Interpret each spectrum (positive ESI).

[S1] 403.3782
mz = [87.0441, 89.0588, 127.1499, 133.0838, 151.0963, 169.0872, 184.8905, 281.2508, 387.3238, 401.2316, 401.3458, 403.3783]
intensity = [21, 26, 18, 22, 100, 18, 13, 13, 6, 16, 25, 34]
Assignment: Tentative composition C24H51O4+. It comes off at 8.4 min.
Peak assignments: 87.0441: C4H7O2+; 151.0963: C6H15O4+; 403.3783: C24H51O4+ precursor
Candidates for C24H50O4 [M+H]+, with the chance of each: 2-[2-(2-octadecoxyethoxy)ethoxy]ethanol, CCCCCCCCCCCCCCCCCCOCCOCCOCCO, p=46%; not listed, p=54%

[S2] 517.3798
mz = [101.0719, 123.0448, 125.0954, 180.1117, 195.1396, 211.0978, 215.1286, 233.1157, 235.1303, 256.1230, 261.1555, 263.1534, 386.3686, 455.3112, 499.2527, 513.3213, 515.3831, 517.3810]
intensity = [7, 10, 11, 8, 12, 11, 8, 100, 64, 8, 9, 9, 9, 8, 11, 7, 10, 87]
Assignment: By mass alone: 123.0448 C7H7O2+, 101.0719 C4H9N2O+. It comes off at 8.6 min.

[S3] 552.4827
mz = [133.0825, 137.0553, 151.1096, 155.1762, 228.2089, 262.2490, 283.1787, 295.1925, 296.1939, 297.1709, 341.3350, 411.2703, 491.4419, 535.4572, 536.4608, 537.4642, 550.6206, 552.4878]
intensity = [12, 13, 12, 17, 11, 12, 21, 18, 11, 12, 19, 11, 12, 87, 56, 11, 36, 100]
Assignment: Precursor loses NH3 to 535.4572. It comes off at 8.3 min.

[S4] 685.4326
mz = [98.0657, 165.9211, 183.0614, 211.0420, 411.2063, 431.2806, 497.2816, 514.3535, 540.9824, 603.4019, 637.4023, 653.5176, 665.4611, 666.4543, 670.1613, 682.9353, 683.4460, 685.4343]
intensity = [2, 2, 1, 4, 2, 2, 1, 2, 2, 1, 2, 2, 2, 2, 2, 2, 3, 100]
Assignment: Tentative composition C42H63NaO4P+. Another ion of the same compound would help confirm this. It comes off at 9.8 min.

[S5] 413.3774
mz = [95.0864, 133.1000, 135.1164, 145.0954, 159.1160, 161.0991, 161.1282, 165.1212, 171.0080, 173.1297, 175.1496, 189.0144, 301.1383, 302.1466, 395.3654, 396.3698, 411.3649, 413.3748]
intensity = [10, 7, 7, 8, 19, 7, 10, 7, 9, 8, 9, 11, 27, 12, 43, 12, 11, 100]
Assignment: Ion formula C29H49O+; adduct and structure open. It comes off at 8.3 min.

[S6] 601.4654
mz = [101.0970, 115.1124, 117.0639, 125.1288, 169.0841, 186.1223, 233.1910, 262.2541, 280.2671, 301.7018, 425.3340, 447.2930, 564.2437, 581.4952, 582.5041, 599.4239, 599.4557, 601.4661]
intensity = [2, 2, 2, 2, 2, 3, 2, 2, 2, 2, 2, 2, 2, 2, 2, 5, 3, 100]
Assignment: Tentative composition C32H66NaO8+. Another ion of the same compound would help confirm this. It comes off at 8.3 min.

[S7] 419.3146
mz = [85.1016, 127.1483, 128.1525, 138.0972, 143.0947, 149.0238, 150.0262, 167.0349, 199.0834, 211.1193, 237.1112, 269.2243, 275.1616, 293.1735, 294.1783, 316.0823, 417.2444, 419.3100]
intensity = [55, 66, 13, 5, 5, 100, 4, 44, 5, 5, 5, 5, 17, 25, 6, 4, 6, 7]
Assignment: Tentatively Diisononyl phthalate, CC(C)CCCCCCOC(=O)c1ccccc1C(=O)OCCCCCCC(C)C or a related isomer (C26H42O4, [M+H]+). Likely class: Benzene and substituted derivatives. It comes off at 8.5 min.
Peak assignments: 85.1016: C6H13+; 127.1483: C9H19+; 149.0238: C8H5O3+; 167.0349: C8H7O4+; 237.1112: C13H17O4+; 269.2243: C20H29+; 293.1735: C17H25O4+
Candidates for C26H42O4 [M+H]+, with the chance of each: Diisononyl phthalate, CC(C)CCCCCCOC(=O)c1ccccc1C(=O)OCCCCCCC(C)C, p=42%; Bis(3,5,5-trimethylhexyl) phthalate, CC(CCOC(=O)c1ccccc1C(=O)OCCC(C)CC(C)(C)C)CC(C)(C)C, p=6%; Di(2,6-dimethyl-4-heptyl) phthalate, CC(C)CC(CC(C)C)OC(=O)c1ccccc1C(=O)OC(CC(C)C)CC(C)C, p=3%; bis(4,6-dimethylheptyl) benzene-1,2-dicarboxylate, CC(C)CC(C)CCCOC(=O)c1ccccc1C(=O)OCCCC(C)CC(C)C, p=3%; not listed, p=46%

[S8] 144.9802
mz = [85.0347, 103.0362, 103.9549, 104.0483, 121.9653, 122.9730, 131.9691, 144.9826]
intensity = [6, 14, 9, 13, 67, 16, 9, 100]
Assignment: Tentative composition C2H7ClO3P+. A better scan would help confirm this. Some main peaks are unassigned, so the spectrum may be mixed. It comes off at 9.8 min.

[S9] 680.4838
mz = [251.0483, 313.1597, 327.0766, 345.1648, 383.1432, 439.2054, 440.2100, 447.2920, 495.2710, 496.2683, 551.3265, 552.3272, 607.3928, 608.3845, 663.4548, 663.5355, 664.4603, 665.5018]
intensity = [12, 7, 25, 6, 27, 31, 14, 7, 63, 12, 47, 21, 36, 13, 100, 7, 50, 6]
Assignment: Tentative composition C42H67NO4P+. Likely class: Organic phosphoric acids and derivatives. It comes off at 9.8 min.
Peak assignments: 313.1597: C23H21O+; 327.0766: C18H16O4P+; 345.1648: C27H21+; 383.1432: C22H24O4P+; 439.2054: C26H32O4P+; 551.3265: C34H48O4P+; 607.3928: C38H56O4P+; 608.3845: C37H55NO4P+; 663.4548: C42H64O4P+; 664.4603: C42H65O4P+•

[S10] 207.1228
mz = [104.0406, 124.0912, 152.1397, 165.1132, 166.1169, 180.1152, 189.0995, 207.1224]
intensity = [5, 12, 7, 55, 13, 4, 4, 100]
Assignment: Ion C10H15N4O+, likely [M+H]+ of C10H14N4O; structure open. A better scan would help confirm this. It comes off at 9.4 min.
Peak assignments: 165.1132: C8H13N4+; 207.1224: C10H15N4O+ precursor

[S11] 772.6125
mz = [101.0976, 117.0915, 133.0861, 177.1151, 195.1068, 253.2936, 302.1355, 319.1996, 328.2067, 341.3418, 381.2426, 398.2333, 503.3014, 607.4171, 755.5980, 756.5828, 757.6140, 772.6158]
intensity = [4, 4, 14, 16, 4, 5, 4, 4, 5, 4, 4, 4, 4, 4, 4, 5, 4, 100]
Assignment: Tentative composition C40H86NO12+. It comes off at 8.2 min.
Peak assignments: 117.0915: C6H13O2+; 133.0861: C6H13O3+; 177.1151: C11H15NO+•; 302.1355: C14H22O7+•; 341.3418: C22H45O2+; 381.2426: C25H33O3+; 756.5828: C39H82NO12+; 772.6158: C40H86NO12+ precursor

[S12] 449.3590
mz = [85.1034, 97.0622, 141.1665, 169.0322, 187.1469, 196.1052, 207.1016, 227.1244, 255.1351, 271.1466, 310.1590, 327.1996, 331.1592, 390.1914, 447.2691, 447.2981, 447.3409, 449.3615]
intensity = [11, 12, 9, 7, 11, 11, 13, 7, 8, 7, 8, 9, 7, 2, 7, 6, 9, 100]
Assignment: Tentative composition C26H50NaO4+. It comes off at 8.8 min.

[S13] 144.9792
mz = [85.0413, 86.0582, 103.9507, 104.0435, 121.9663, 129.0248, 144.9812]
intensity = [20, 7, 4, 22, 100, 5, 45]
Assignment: Likely inorganic or metal-containing ion. It comes off at 9.0 min.

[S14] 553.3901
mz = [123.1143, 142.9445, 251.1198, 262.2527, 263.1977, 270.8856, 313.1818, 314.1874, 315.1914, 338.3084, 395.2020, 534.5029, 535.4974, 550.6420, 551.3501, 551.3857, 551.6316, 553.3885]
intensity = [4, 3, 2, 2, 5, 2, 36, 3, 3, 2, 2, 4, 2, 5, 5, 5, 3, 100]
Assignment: Tentatively vitamin e succinate, Cc1c(C)c2c(c(C)c1OC(=O)CCC(=O)O)CCC(C)(CCCC(C)CCCC(C)CCCC(C)C)O2 or a related isomer (C33H54O5, [M+Na]+). A better scan would help confirm this. It comes off at 8.9 min.
Peak assignments: 263.1977: C15H28NaO2+; 313.1818: C20H25O3+; 315.1914: C18H28NaO3+; 553.3885: C33H54NaO5+ precursor
Candidates for C33H54O5 [M+Na]+, with the chance of each: vitamin e succinate, Cc1c(C)c2c(c(C)c1OC(=O)CCC(=O)O)CCC(C)(CCCC(C)CCCC(C)CCCC(C)C)O2, p=52%; not listed, p=48%

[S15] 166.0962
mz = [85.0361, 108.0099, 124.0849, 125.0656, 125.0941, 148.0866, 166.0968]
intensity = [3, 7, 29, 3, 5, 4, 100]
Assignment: Precursor loses H2O to 148.0866, C2H2O to 124.0849. It comes off at 9.1 min.

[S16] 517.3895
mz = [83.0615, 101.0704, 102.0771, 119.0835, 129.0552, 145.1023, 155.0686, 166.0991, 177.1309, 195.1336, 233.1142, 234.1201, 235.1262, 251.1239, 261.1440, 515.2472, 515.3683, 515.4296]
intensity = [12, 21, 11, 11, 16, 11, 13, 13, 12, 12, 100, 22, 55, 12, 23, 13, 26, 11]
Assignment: By mass alone: 145.1023 C11H13+, 129.0552 C6H9O3+, 101.0704 C4H9N2O+, 83.0615 C4H7N2+. It comes off at 8.6 min.

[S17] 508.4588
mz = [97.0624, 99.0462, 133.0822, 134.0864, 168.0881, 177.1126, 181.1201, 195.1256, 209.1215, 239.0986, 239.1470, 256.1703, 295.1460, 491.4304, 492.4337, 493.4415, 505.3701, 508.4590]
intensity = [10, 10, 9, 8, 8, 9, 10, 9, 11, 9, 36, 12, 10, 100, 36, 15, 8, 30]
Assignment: Ion C28H62NO6+, likely [M+NH4]+ of C28H58O6; structure open. Likely class: Organooxygen compounds. A better scan would help confirm this. It comes off at 8.4 min.
Peak assignments: 239.1470: C10H23O6+; 491.4304: C28H59O6+; 508.4590: C28H62NO6+ precursor
Candidates for C28H58O6 [M+NH4]+, with the chance of each: 2-[2-[2-[2-(2-octadecoxyethoxy)ethoxy]ethoxy]ethoxy]ethanol, CCCCCCCCCCCCCCCCCCOCCOCCOCCOCCOCCO, p=36%; not listed, p=64%

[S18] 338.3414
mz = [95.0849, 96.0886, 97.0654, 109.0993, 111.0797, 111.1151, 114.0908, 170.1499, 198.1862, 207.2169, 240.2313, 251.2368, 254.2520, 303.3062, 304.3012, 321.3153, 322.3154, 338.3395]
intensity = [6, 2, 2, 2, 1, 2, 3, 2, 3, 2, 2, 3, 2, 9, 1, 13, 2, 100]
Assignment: Ion C22H44NO+, likely [M+H]+ of C22H43NO; structure open. It comes off at 8.3 min.
Peak assignments: 95.0849: C7H11+; 97.0654: C6H9O+; 111.0797: C7H11O+; 114.0908: C6H12NO+; 198.1862: C12H24NO+; 240.2313: C15H30NO+; 251.2368: C17H31O+; 303.3062: C22H39+; 304.3012: C21H38N+; 321.3153: C22H41O+; 338.3395: C22H44NO+ precursor

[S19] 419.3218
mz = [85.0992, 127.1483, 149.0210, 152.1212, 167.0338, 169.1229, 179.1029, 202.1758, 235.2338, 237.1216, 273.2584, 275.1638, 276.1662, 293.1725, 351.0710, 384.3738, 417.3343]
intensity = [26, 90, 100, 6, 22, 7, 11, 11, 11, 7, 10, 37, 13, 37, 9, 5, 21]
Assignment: By mass alone: 169.1229 C10H17O2+, 127.1483 C9H19+. It comes off at 8.6 min.

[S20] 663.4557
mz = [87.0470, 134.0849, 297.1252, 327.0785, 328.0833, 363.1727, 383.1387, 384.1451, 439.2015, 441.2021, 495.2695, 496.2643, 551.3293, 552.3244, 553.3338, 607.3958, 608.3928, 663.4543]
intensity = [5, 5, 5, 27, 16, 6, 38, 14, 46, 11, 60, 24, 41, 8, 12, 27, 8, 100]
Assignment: Likely Tris(2,4-di-tert-butylphenyl)phosphate, CC(C)(C)c1ccc(OP(=O)(Oc2ccc(C(C)(C)C)cc2C(C)(C)C)Oc2ccc(C(C)(C)C)cc2C(C)(C)C)c(C(C)(C)C)c1 (C42H63O4P, [M+H]+). It comes off at 9.8 min.
Peak assignments: 328.0833: C18H17O4P+•; 383.1387: C22H24O4P+; 384.1451: C22H25O4P+•; 439.2015: C26H32O4P+; 551.3293: C34H48O4P+; 663.4543: C42H64O4P+ precursor
Candidates for C42H63O4P [M+H]+, with the chance of each: Tris(2,4-di-tert-butylphenyl)phosphate, CC(C)(C)c1ccc(OP(=O)(Oc2ccc(C(C)(C)C)cc2C(C)(C)C)Oc2ccc(C(C)(C)C)cc2C(C)(C)C)c(C(C)(C)C)c1, p=80%; not listed, p=20%

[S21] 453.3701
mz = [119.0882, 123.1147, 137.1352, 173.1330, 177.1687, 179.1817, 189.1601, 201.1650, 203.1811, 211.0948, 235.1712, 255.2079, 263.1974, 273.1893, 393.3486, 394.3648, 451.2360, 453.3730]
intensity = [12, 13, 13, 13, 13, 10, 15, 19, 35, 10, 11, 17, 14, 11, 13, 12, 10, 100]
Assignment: Tentative composition C31H49O2+. It comes off at 8.8 min.

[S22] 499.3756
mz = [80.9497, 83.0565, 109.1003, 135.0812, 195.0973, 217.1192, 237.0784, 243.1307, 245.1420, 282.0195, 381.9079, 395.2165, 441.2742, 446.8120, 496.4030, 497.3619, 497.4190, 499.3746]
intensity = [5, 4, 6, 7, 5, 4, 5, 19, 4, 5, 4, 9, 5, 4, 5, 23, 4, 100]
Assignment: Tentative composition C30H52NaO4+. It comes off at 8.6 min.

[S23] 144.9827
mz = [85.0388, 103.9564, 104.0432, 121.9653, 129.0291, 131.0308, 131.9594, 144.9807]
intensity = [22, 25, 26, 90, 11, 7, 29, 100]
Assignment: Likely inorganic or metal-containing ion. It comes off at 9.0 min.

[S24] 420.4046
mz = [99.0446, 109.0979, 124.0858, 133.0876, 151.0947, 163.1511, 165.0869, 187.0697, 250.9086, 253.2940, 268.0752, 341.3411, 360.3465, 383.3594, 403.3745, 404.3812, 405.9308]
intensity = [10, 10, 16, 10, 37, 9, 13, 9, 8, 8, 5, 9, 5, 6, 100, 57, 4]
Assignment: Tentative composition C24H54NO4+. A better scan would help confirm this. Some main peaks are unassigned, so the spectrum may be mixed. It comes off at 8.4 min.

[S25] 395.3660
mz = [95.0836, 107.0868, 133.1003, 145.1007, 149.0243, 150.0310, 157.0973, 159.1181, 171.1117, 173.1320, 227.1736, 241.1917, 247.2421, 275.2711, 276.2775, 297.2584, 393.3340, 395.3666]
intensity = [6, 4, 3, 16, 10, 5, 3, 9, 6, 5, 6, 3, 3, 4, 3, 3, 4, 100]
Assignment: Tentative composition C29H47+. It comes off at 8.3 min.

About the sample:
Sample origin: Homo sapiens
Mass spectrometer: maXis
Preparation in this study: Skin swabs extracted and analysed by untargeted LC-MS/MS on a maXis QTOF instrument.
Run details: material: skin swab; clinical group: psoriasis
Study: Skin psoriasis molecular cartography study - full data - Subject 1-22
Keywords: Skin, Psoriasis
Repository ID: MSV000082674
